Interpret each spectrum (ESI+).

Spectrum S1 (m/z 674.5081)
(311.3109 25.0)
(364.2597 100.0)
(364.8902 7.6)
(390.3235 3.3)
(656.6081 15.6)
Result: Likely formula C37H74NO8P ([M+H-H2O]+, ion C37H73NO7P+). Class: Glycerophospholipids. Estimated probability 0.71. Elutes at 52.2 min.
Annotated peaks: m/z 364.2597 C18H39NO4P+

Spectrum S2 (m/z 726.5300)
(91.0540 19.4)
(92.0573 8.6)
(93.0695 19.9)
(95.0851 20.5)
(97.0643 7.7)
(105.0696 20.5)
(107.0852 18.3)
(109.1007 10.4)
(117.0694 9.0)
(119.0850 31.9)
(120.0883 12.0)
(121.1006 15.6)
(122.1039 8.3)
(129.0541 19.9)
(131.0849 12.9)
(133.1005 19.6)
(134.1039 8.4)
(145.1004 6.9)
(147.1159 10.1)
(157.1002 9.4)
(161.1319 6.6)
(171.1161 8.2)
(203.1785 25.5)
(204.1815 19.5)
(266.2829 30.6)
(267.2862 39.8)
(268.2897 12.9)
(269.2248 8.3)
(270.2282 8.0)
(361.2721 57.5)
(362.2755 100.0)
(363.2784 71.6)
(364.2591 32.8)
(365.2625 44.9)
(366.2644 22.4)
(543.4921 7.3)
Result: Tentative composition C41H75NO7P+. The selected precursor is its M+2 isotope peak. Estimated probability 0.81. Elutes at 52.3 min.

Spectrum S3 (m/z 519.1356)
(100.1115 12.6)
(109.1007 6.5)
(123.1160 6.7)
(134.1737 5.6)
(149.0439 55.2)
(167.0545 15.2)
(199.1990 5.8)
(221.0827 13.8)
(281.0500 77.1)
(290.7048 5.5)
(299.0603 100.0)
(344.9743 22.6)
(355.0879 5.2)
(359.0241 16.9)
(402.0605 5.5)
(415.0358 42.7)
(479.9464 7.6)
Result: By mass alone: 149.0439 C5H9O5+, 123.1160 C9H15+, 109.1007 C8H13+, 100.1115 C6H14N+. No confident formula. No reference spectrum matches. Elutes at 52.2 min.

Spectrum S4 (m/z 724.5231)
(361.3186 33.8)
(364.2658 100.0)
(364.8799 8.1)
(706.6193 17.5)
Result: Ion formula C41H75NO7P+; adduct and structure open. This scan alone may not settle the call. Elutes at 52.2 min.

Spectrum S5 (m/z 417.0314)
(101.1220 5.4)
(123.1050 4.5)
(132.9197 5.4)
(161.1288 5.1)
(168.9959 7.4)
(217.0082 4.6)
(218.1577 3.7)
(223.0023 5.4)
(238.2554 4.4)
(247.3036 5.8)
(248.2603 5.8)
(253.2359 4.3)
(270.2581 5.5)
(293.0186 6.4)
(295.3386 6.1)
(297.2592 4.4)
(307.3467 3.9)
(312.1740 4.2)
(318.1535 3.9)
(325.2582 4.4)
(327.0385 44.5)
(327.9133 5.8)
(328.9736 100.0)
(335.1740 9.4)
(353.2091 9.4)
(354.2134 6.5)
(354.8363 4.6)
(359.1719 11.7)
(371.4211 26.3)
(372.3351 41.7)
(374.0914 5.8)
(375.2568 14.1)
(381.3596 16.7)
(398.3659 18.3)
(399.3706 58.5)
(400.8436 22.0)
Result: Likely inorganic or metal-containing ion. This scan alone may not settle the call. Estimated probability 0.78. Elutes at 52.3 min.

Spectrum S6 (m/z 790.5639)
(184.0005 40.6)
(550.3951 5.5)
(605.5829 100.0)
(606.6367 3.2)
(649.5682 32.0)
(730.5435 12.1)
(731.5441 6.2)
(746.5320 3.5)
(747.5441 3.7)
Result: Tentative composition C44H82NNaO7P+. This ion alone may not settle the call. Estimated probability 0.52. Elutes at 52.2 min.
Annotated peaks: m/z 550.3951 C30H58NNaO4P+; m/z 649.5682 C41H78O3P+

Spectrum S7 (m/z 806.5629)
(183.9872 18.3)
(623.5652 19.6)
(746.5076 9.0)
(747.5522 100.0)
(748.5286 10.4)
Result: Tentatively the lipid PC 38:6 (C46H80NO8P, [M+H]+). This scan alone may not settle the call. Estimated probability 0.57. Elutes at 52.1 min.
Annotated peaks: m/z 746.5076 C43H73NO7P+; m/z 747.5522 C44H78NO6P+•

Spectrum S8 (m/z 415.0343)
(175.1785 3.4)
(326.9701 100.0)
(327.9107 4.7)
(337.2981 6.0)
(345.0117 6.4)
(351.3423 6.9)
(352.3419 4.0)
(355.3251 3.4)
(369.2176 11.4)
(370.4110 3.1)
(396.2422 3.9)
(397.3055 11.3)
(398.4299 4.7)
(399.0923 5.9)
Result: Likely inorganic or metal-containing ion. This scan alone may not settle the call. Estimated probability 0.78. Elutes at 52.0 min.

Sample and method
Species: Mus musculus
Mass spectrometer: LTQ Orbitrap Velos Pro
Study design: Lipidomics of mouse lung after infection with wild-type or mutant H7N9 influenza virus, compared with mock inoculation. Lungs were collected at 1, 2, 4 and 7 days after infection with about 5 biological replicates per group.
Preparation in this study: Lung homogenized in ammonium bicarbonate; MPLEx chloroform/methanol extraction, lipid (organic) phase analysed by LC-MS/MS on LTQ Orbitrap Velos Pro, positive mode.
Sample metadata: material: lung; method: lipidomics LC-MS/MS positive mode, LTQ Orbitrap Velos Pro; time: 1 days
Dataset: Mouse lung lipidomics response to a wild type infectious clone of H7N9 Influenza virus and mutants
